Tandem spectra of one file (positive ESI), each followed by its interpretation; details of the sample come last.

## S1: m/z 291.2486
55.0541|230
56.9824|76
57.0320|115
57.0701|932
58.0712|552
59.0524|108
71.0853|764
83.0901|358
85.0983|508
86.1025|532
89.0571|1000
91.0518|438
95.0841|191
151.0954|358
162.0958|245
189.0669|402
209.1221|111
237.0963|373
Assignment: Ion formula C16H35O4+; adduct and structure open. This scan alone may not settle the call. Some main peaks are unassigned, so the spectrum may be mixed. Elutes at 2.4 min.

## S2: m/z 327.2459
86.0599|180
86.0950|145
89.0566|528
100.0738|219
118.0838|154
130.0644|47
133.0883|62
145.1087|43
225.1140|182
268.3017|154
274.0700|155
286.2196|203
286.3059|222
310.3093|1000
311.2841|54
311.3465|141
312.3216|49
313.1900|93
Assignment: Small ions: 86.0950 C5H12N+, 86.0599 C4H8NO+. Elutes at 2.6 min.

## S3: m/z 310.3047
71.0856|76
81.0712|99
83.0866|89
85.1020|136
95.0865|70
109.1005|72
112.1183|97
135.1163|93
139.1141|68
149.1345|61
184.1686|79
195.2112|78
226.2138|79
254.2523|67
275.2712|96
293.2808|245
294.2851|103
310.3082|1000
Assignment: Small ions: 95.0865 C7H11+, 85.1020 C6H13+, 83.0866 C6H11+, 81.0712 C6H9+, 71.0856 C5H11+. Elutes at 3.4 min.

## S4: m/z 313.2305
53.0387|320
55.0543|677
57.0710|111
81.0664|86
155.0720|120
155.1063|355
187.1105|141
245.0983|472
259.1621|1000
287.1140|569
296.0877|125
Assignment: Tentative composition C16H34NaO4+. This ion alone may not settle the call. Elutes at 2.4 min.

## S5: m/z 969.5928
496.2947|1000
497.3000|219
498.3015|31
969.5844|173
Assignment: Tentative composition C56H88N2NaO6P2+. This ion alone may not settle the call. Estimated probability 0.77. Elutes at 3.0 min.

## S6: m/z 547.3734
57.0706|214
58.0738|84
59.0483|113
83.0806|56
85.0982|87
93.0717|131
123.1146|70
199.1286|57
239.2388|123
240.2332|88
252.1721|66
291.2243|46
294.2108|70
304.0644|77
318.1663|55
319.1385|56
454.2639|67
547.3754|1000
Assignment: Tentative composition C27H56NaO9+. This ion alone may not settle the call. Elutes at 2.5 min.

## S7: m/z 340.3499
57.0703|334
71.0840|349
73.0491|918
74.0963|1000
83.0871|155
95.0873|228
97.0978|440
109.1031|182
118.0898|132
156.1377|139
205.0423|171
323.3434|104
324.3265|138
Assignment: Small ions: 74.0963 C4H12N+, 71.0840 C5H11+, 57.0703 C4H9+. Elutes at 3.4 min.

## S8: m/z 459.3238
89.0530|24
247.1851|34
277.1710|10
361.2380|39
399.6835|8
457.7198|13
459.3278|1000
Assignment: Ion formula C23H48NaO7+; adduct and structure open. This ion alone may not settle the call. Elutes at 2.5 min.

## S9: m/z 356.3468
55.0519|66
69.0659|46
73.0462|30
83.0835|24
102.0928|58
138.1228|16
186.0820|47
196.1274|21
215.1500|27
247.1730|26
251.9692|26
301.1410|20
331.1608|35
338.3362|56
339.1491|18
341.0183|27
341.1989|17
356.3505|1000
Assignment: Mass differences fit H2O to 338.3362. Elutes at 2.6 min.

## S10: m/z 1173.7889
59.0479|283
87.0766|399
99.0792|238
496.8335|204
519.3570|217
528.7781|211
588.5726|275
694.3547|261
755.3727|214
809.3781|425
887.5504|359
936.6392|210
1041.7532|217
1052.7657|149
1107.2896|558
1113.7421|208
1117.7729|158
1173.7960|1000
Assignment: Mass differences fit C5H8O4 to 1041.7532. Small ions: 59.0479 C3H7O+. Elutes at 3.1 min.

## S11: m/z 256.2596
57.0699|591 <C4H9+ (loss of C12H25NO)>
71.0840|352 <C5H11+ (loss of C11H23NO)>
74.0593|216 <C3H8NO+ (loss of C13H26)>
81.0727|18
83.0812|77
85.0987|219
88.0761|488 <C4H10NO+ (loss of C12H24)>
97.1005|113 <C7H13+ (loss of C9H21NO)>
102.0882|40
103.0914|91
130.1250|162
136.1152|94
191.1708|55
256.2628|1000 <C16H34NO+ (precursor)>
Assignment: Likely Palmitamide, CCCCCCCCCCCCCCCC(N)=O or a close isomer (C16H33NO, [M+H]+). Class: Fatty Acyls. Estimated probability 0.84. Elutes at 3.0 min.
Chance of each structure for C16H33NO [M+H]+: Palmitamide, CCCCCCCCCCCCCCCC(N)=O: 84%; not listed: 16%

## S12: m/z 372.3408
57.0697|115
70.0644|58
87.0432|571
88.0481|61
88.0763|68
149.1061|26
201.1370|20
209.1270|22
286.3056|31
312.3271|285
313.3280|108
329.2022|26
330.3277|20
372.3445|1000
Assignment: Small ions: 88.0763 C4H10NO+, 87.0432 C4H7O2+, 70.0644 C4H8N+, 57.0697 C4H9+. Elutes at 2.7 min.

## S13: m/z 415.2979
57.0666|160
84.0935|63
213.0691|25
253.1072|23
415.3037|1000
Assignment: Ion formula C21H44NaO6+; adduct and structure open. This ion alone may not settle the call. Elutes at 2.5 min.

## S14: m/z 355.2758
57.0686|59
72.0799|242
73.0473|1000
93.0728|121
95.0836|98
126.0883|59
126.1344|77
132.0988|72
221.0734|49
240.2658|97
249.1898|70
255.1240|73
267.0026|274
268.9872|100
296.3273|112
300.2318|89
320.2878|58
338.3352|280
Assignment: Reads as siloxane background ion. This scan alone may not settle the call. Estimated probability 0.93. Elutes at 2.7 min.

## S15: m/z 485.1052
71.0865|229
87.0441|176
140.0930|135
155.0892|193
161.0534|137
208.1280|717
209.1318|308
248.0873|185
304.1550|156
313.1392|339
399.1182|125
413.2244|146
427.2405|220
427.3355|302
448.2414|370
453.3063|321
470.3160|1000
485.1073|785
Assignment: Small ions: 87.0441 C4H7O2+, 71.0865 C5H11+. Elutes at 2.8 min.

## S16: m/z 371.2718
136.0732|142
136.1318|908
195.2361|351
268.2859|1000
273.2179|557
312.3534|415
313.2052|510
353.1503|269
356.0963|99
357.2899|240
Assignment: Ion formula C19H40NaO5+; adduct and structure open. This ion alone may not settle the call. Elutes at 2.5 min.

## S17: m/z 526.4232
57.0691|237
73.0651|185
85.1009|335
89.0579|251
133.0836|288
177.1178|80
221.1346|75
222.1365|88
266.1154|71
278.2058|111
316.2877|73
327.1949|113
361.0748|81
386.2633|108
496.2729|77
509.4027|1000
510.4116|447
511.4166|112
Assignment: Small ions: 89.0579 C4H9O2+, 85.1009 C6H13+, 57.0691 C4H9+. Possible markers: 89.0579 (polyethylene glycol unit). Elutes at 2.6 min.

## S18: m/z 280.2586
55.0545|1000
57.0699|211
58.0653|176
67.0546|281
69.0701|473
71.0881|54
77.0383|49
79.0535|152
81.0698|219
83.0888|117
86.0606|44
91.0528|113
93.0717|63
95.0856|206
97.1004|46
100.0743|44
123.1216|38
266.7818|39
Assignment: Small ions: 69.0701 C5H9+, 67.0546 C5H7+, 58.0653 C3H8N+, 57.0699 C4H9+, 55.0545 C4H7+. Elutes at 2.9 min.

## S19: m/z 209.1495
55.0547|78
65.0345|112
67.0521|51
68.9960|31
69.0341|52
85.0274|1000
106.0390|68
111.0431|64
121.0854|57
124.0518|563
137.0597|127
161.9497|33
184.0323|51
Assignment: Small ions: 121.0854 C5H13O3+. Elutes at 2.6 min.

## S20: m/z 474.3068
169.2028|96
250.0621|123
296.2538|43
341.0294|55
360.3908|46
362.1828|163
363.1791|81
363.7658|56
418.2458|611 <C24H37NO3P+ (loss of C4H8)>
419.2445|34
471.7170|24
474.3116|1000 <C28H45NO3P+ (precursor)>
Assignment: C28H45NO3P+; most likely C28H44NO3P as [M+H]+. No structure assigned. This scan alone may not settle the call. Estimated probability 0.70. Elutes at 3.0 min.
Chance of each structure for C28H44NO3P [M+H]+: CC(C)(C)c1ccc(OP(N)(=O)Oc2ccc(C(C)(C)C)cc2C(C)(C)C)c(C(C)(C)C)c1 (in silico): 13%; not listed: 87%

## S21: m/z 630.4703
71.0858|425 <C5H11+>
73.0682|185
85.0978|292
89.0593|1000 <C4H9O2+>
117.0886|211
133.0869|830 <C6H13O3+>
141.0621|218
161.1166|131 <C8H17O3+>
177.1133|359 <C8H17O4+>
179.1265|119 <C8H19O4+>
199.2052|138 <C13H27O+>
265.1560|128 <C19H21O+>
309.1931|175
353.2196|104
514.2896|128
613.4594|366
614.4640|111
630.4692|384 <C31H68NO11+ (precursor)>
Assignment: C31H68NO11+; most likely C31H64O11 as [M+NH4]+. No structure assigned. This scan alone may not settle the call. Estimated probability 0.76. Elutes at 2.4 min.
Chance of each structure for C31H64O11 [M+NH4]+: CCCCCCCCCCCOCCOCCOCCOCCOCCOCCOCCOCCOCCOCCO: 38%; not listed: 62%

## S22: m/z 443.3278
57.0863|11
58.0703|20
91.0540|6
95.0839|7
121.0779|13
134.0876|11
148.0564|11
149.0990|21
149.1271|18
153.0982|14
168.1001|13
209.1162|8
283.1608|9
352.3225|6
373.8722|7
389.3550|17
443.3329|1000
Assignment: Reads as siloxane background ion. This scan alone may not settle the call. Estimated probability 0.93. Elutes at 2.6 min.

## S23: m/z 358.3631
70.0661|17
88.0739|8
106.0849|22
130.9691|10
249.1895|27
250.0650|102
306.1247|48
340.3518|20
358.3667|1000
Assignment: Ion formula C22H48NO2+; adduct and structure open. This scan alone may not settle the call. Elutes at 2.9 min.

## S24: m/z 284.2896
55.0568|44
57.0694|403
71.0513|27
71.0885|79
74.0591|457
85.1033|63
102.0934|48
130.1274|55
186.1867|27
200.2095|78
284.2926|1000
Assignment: Small ions: 74.0591 C3H8NO+, 57.0694 C4H9+. Elutes at 3.3 min.

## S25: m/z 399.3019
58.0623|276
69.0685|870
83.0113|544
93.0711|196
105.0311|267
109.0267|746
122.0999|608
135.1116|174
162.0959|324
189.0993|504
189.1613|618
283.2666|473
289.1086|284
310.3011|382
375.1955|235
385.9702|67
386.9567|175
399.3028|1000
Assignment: Small ions: 93.0711 C7H9+, 69.0685 C5H9+. Elutes at 2.7 min.

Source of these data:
Species: Antarctic bacteria
MS platform: Agilent QTOF
Treatment: untreated control
Medium: YES
Title: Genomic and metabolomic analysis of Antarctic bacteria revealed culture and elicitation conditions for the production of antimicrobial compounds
